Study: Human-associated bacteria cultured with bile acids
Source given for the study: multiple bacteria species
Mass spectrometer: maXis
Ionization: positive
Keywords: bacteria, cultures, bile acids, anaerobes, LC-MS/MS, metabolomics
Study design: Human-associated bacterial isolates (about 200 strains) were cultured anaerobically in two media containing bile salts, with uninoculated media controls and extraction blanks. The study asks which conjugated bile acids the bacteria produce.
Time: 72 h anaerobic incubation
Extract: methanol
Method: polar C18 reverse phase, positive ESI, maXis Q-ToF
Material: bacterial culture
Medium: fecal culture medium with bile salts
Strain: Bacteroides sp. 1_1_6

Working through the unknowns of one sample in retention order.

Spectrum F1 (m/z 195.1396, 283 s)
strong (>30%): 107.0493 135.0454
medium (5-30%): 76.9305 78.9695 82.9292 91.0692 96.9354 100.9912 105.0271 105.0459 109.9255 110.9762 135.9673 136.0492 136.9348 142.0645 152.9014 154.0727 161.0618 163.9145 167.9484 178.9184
Fragments with one fitting formula: 107.0493 C7H7O+.

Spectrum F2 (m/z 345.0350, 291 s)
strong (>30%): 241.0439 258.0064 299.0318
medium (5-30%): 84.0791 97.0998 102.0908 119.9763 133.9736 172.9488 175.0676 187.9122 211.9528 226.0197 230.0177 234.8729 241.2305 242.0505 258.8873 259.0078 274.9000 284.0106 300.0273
Ion formula probably C16H13N2O3S2+. A better scan would help confirm this.
Peak formulas, by exact mass: 299.0318 C15H11N2OS2+ (CH2O2 lost); 242.0505 C13H10N2OS+•; 241.0439 C13H9N2OS+; 133.9736 C3H4NOS2+

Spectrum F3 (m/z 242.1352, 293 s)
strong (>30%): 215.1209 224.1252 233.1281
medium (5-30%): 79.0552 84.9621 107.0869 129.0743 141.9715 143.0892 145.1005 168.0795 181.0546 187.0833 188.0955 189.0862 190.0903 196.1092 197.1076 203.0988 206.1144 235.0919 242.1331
Losses from the precursor: H2O to 224.1252, 2 H2O to 206.1144.

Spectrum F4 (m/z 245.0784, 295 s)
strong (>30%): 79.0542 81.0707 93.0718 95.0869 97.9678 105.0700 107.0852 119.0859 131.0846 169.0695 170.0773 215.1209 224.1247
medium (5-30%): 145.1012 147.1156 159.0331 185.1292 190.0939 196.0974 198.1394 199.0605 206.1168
Ion formula probably C12H14NaO4+. A better scan would help confirm this. Some main peaks are unassigned, so the spectrum may be mixed.

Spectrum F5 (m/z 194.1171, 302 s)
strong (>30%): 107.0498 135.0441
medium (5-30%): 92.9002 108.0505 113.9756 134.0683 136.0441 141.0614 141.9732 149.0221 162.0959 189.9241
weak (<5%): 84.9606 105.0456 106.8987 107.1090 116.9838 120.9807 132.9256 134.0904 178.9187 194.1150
Ion formula probably C11H16NO2+. A better scan would help confirm this.
Peak formulas, by exact mass: 135.0441 C8H7O2+ (C3H9N lost); 107.0498 C7H7O+ (C4H9NO lost)

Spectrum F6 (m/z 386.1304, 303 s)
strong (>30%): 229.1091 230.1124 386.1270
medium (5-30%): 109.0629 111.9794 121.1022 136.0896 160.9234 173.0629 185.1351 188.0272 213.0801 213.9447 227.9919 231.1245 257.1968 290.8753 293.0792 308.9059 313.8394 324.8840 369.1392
Ion formula probably C18H20N5O3S+. A better scan would help confirm this.
Peak formulas, by exact mass: 386.1270 C18H20N5O3S+ precursor; 293.0792 C16H11N3O3+•; 231.1245 C12H15N4O+; 229.1091 C12H13N4O+; 213.0801 C8H13N4OS+; 188.0272 C9H6N3S+; 173.0629 C8H13O2S+

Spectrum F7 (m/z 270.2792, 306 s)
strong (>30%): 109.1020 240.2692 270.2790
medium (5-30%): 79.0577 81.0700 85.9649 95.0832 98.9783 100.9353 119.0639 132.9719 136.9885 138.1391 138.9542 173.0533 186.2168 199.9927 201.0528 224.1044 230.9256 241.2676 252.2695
Likely formula C17H35NO ([M+H]+, ion C17H36NO+).
Peak formulas, by exact mass: 270.2790 C17H36NO+ precursor; 252.2695 C17H34N+ (H2O lost); 240.2692 C16H34N+ (CH2O lost); 109.1020 C8H13+; 81.0700 C6H9+

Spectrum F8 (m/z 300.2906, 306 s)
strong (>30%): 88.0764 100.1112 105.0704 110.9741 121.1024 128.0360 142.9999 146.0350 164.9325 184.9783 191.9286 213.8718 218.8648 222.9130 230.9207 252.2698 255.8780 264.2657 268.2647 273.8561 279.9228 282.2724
Ion formula probably C18H38NO2+. Some main peaks are unassigned, so the spectrum may be mixed.

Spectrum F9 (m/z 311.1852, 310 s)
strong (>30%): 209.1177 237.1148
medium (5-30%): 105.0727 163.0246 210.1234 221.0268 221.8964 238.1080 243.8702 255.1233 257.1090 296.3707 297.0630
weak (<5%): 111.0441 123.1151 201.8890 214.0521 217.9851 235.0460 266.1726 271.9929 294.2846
Ion formula probably C17H27O5+.
Peak formulas, by exact mass: 255.1233 C13H19O5+ (C4H8 lost); 209.1177 C12H17O3+; 111.0441 C6H7O2+

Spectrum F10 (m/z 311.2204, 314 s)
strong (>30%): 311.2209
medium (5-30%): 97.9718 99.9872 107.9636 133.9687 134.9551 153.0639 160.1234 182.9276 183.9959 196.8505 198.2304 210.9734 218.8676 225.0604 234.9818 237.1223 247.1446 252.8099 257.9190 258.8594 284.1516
Ion formula probably C16H32NaO4+. This ion alone may not settle the call.

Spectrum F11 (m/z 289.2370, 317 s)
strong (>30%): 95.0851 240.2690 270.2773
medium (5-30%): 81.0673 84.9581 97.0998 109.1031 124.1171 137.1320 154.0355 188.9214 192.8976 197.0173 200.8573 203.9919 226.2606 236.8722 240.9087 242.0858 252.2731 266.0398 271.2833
Ion formula probably C16H33O4+. Some main peaks are unassigned, so the spectrum may be mixed.

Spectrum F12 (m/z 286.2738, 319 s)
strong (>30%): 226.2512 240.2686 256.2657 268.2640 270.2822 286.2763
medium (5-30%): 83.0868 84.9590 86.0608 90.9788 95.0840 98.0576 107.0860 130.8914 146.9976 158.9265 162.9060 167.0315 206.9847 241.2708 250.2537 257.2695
Losses from the precursor: H2O to 268.2640, 2 H2O to 250.2537, CH2O2 to 240.2686. Fragments with one fitting formula: 86.0608 C4H8NO+.

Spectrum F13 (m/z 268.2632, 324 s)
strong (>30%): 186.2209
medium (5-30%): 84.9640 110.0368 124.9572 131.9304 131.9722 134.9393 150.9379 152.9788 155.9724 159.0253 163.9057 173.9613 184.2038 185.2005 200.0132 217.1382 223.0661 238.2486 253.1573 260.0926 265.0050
Ion formula probably C17H34NO+. Some main peaks are unassigned, so the spectrum may be mixed.

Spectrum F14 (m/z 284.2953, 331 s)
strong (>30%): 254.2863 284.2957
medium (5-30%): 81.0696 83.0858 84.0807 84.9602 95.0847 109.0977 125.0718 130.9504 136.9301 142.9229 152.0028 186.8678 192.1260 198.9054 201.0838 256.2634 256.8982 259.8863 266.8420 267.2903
Composition C18H38NO+; not identified further.

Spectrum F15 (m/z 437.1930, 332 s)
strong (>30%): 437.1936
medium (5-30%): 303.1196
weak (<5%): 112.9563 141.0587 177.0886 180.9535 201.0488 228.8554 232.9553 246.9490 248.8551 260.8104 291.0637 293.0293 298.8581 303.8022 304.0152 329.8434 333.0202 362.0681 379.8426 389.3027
Ion formula probably C24H30NaO6+. A better scan would help confirm this.
